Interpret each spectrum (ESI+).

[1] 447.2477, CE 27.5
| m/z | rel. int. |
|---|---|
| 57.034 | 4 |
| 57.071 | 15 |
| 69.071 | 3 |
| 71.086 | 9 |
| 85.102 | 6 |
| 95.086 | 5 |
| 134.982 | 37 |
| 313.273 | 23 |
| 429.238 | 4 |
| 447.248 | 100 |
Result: Tentatively CCCCCCCCCCCCCCCC(=O)OCC(O)COP(=O)(O)OC or a related isomer (C20H41O7P, [M+Na]+). Likely class: Glycerophospholipids.
Possible structures for C20H41O7P [M+Na]+ (probability): CCCCCCCCCCCCCCCC(=O)OCC(O)COP(=O)(O)OC: 0.52; CCCCCCCCCCCCCCCC(=O)OC(CO)COP(=O)(O)OC (in silico): 0.05; something else: 0.43
Peak formulas, by exact mass: 57.034 = C3H5O+; 57.071 = C4H9+; 69.071 = C5H9+; 71.086 = C5H11+; 85.102 = C6H13+; 95.086 = C7H11+; 134.982 = CH5NaO4P+; 313.273 = C19H37O3+ (CH4NaO4P lost); 429.238 = C20H39NaO6P+ (H2O lost); 447.248 = C20H41NaO7P+ (precursor)

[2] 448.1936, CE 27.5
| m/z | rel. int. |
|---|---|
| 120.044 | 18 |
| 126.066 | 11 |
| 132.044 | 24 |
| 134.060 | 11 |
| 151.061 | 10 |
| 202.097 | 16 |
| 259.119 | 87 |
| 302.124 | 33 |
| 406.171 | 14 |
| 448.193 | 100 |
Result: Tentatively NC1=NC2NCC(CNc3ccc(C(=O)NC(CCC(=O)O)C(=O)O)cc3)NC2C(=O)N1 or a related isomer (C19H25N7O6, [M+H]+). Likely class: Carboxylic acids and derivatives.
Possible structures for C19H25N7O6 [M+H]+ (probability): NC1=NC2NCC(CNc3ccc(C(=O)NC(CCC(=O)O)C(=O)O)cc3)NC2C(=O)N1: 0.37; something else: 0.63
Peak formulas, by exact mass: 120.044 = C7H6NO+; 126.066 = C5H8N3O+; 132.044 = C8H6NO+; 134.060 = C8H8NO+; 202.097 = C11H12N3O+; 302.124 = C14H16N5O3+ (C5H10N2O3 lost); 406.171 = C18H24N5O6+ (CH2N2 lost); 448.193 = C19H26N7O6+ (precursor)

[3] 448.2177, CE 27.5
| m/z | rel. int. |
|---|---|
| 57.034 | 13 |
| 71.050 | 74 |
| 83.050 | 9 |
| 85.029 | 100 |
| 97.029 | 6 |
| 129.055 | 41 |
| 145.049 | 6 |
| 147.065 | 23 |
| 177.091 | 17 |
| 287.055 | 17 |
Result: Tentatively CC1OC(OC2C(O)C(CO)OC(OCCc3ccccc3)C2O)C(O)C(O)C1O or a related isomer (C20H30O10, [M+NH4]+). Likely class: Organooxygen compounds.
Possible structures for C20H30O10 [M+NH4]+ (probability): 2-Phenylethyl D-rutinoside, CC1OC(OCC2OC(OCCc3ccccc3)C(O)C(O)C2O)C(O)C(O)C1O: 0.30; CC1OC(OC2C(O)C(CO)OC(OCCc3ccccc3)C2O)C(O)C(O)C1O: 0.05; CC1OC(OC2C(OCCc3ccccc3)OC(CO)C(O)C2O)C(O)C(O)C1O: 0.04; something else: 0.61
Peak formulas, by exact mass: 57.034 = C3H5O+; 71.050 = C4H7O+; 83.050 = C5H7O+; 85.029 = C4H5O2+; 97.029 = C5H5O2+; 129.055 = C6H9O3+; 145.049 = C6H9O4+; 147.065 = C6H11O4+; 177.091 = C11H13O2+

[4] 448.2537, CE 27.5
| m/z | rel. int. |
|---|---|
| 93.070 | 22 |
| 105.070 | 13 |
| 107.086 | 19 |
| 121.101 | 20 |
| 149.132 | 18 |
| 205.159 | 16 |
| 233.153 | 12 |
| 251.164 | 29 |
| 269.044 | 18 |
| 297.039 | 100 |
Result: Likely formula C21H34O9 ([M+NH4]+, ion C21H38NO9+).
Peak formulas, by exact mass: 93.070 = C7H9+; 105.070 = C8H9+; 107.086 = C8H11+; 121.101 = C9H13+; 149.132 = C11H17+; 205.159 = C14H21O+; 233.153 = C15H21O2+; 251.164 = C15H23O3+ (C6H15NO6 lost)

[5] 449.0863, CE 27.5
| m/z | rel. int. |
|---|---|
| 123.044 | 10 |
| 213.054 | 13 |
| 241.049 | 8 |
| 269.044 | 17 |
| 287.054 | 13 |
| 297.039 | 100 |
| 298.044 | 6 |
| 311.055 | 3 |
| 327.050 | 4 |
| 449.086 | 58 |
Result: Likely Mururin A, O=c1cc2oc3cc4c(c5oc(O)cc(c2cc1O)c35)CC(O)C(c1ccc(O)c(O)c1)O4 (C24H16O9, [M+H]+). Likely class: Flavonoids.
Possible structures for C24H16O9 [M+H]+ (probability): Mururin A, O=c1cc2oc3cc4c(c5oc(O)cc(c2cc1O)c35)CC(O)C(c1ccc(O)c(O)c1)O4: 0.75; something else: 0.25
Peak formulas, by exact mass: 123.044 = C7H7O2+; 213.054 = C13H9O3+; 241.049 = C14H9O4+; 269.044 = C15H9O5+ (C9H8O4 lost); 287.054 = C15H11O6+ (C9H6O3 lost); 297.039 = C16H9O6+ (C8H8O3 lost); 327.050 = C17H11O7+ (C7H6O2 lost); 449.086 = C24H17O9+ (precursor)

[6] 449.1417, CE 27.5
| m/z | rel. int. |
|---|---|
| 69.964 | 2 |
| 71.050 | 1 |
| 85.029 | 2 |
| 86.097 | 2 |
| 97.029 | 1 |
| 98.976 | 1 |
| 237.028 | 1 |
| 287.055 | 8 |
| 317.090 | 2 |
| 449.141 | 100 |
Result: Fragments with one fitting formula: 97.029 C5H5O2+, 86.097 C5H12N+, 85.029 C4H5O2+, 71.050 C4H7O+. No formula scored well. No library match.

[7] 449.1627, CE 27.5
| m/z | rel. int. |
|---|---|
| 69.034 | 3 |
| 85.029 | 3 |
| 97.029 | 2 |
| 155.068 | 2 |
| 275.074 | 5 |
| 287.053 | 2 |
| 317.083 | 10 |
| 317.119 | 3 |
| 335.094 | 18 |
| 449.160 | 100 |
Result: Fragments with one fitting formula: 97.029 C5H5O2+, 85.029 C4H5O2+, 69.034 C4H5O+. No formula scored well. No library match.

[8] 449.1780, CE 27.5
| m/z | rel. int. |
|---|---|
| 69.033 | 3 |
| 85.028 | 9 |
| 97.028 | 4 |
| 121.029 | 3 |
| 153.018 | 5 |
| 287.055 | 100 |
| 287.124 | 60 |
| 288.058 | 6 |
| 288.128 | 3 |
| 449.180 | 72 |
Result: Likely formula C21H30O9 ([M+Na]+, ion C21H30NaO9+).

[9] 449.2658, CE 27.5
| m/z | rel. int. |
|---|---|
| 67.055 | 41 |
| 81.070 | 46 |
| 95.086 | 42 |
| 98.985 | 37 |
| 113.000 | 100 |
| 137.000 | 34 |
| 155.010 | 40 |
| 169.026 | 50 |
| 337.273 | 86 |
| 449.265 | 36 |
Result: Likely formula C22H41O7P ([M+H]+, ion C22H42O7P+).
Possible structures for C22H41O7P [M+H]+ (probability): CCCCCC=CCC=CCCCCCCCC(=O)OCC(O)COP(=O)(O)OC: 0.50; CCCCCC=CCC=CCCCCCCCC(=O)OC(CO)COP(=O)(O)OC (in silico): 0.04; something else: 0.46
Peak formulas, by exact mass: 67.055 = C5H7+; 81.070 = C6H9+; 95.086 = C7H11+; 98.985 = H4O4P+; 113.000 = CH6O4P+; 137.000 = C3H6O4P+; 155.010 = C3H8O5P+; 169.026 = C4H10O5P+; 337.273 = C21H37O3+ (CH5O4P lost); 449.265 = C22H42O7P+ (precursor)

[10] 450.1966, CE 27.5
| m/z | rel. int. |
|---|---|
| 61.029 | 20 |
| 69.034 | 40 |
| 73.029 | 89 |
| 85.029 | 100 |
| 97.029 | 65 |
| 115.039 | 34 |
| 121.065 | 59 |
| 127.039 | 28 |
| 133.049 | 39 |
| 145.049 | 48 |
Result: Tentatively OCC1OC(OCCc2ccc(O)cc2)C(OC2OCC(O)C(O)C2O)C(O)C1O or a related isomer (C19H28O11, [M+NH4]+). Likely class: Organooxygen compounds.
Possible structures for C19H28O11 [M+NH4]+ (probability): OCC1OC(OCCc2ccc(O)cc2)C(OC2OCC(O)C(O)C2O)C(O)C1O: 0.29; OCCc1ccc(OC2OC(COC3OCC(O)C(O)C3O)C(O)C(O)C2O)cc1: 0.09; Oc1ccc(CCOC2OC(COC3OCC(O)C(O)C3O)C(O)C(O)C2O)cc1: 0.08; Darendoside A, OCC1OC(OCCc2ccc(O)cc2)C(OC2OCC(O)(CO)C2O)C(O)C1O: 0.03; something else: 0.51
Peak formulas, by exact mass: 61.029 = C2H5O2+; 69.034 = C4H5O+; 73.029 = C3H5O2+; 85.029 = C4H5O2+; 97.029 = C5H5O2+; 115.039 = C5H7O3+; 121.065 = C8H9O+; 127.039 = C6H7O3+; 133.049 = C5H9O4+; 145.049 = C6H9O4+

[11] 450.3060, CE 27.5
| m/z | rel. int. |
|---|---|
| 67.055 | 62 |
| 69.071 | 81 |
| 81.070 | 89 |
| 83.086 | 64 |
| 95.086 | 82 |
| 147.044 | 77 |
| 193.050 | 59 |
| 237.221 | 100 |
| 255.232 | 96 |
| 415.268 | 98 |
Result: Losses from the precursor: H2O + NH3 to 415.268. Tentative formulas, best first: C22H44NO8+, score 0.82. Assuming C22H44NO8+: assigned ions: 415.268 C22H39O7+, 255.232 C16H31O2+, 237.221 C16H29O+, 193.050 C10H9O4+, 147.044 C9H7O2+, 95.086 C7H11+, 83.086 C6H11+, 81.070 C6H9+, 69.071 C5H9+, 67.055 C5H7+. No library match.

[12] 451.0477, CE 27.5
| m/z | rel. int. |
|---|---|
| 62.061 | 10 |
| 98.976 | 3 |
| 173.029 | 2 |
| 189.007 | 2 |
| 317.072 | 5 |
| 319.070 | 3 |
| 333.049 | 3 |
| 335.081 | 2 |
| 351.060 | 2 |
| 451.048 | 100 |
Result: Fragments with one fitting formula: 62.061 C2H8NO+. No formula scored well. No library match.

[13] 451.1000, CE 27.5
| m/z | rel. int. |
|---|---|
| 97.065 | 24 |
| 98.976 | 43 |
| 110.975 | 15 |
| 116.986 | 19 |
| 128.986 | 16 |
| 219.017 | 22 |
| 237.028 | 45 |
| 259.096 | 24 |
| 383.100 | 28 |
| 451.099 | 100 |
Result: Probably not a sample metabolite as such: calcium adduct ion, CaC15H25NO12+.

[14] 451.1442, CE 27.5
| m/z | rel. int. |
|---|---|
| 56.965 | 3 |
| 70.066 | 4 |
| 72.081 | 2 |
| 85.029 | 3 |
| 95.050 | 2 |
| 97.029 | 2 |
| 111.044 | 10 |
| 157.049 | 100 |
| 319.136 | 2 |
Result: Tentative composition C18H27O13+.
Peak formulas, by exact mass: 111.044 = C6H7O2+; 157.049 = C7H9O4+

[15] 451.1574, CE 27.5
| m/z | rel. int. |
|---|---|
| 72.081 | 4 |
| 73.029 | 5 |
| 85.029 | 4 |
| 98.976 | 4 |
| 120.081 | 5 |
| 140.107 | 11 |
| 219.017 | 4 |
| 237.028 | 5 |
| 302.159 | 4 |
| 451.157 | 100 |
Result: Fragments with one fitting formula: 120.081 C8H10N+, 85.029 C4H5O2+, 73.029 C3H5O2+, 72.081 C4H10N+. No formula scored well. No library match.

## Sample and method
Species named by the depositors: Clematis chinensis
Instrument: Q Exactive
Project: Reference metabolome of Clematis chinensis, several tissues, redundant spectra removed
